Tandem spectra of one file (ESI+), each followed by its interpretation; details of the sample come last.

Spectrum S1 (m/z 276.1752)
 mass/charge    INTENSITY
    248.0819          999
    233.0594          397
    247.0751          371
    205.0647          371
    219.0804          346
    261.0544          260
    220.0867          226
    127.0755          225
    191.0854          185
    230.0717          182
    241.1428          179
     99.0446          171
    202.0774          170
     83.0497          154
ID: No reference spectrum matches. No formula scored well. Eluted at 3.4 min.

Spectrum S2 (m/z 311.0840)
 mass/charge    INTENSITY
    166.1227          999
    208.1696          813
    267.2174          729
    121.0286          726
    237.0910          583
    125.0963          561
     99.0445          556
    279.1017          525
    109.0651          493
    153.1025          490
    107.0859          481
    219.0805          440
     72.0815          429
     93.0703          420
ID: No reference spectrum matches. No formula scored well. By mass alone: 107.0859 C8H11+, 93.0703 C7H9+, 72.0815 C4H10N+. Eluted at 3.4 min.

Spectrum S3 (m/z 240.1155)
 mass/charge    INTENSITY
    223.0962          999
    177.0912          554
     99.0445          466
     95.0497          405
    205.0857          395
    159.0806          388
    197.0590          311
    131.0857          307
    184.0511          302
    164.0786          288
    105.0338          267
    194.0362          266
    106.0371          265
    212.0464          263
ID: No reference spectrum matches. No formula scored well. By mass alone: 131.0857 C10H11+. Eluted at 3.4 min.

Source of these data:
Source given for the study: chemicals
Acquired on: Q Exactive Plus
Preparation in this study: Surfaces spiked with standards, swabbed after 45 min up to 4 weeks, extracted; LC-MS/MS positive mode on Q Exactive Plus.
Sample metadata: dose: 50 uM; setting: Metal surface; time: 45 min; material: carnitine
Title: Swabbing Project Massive Documents data
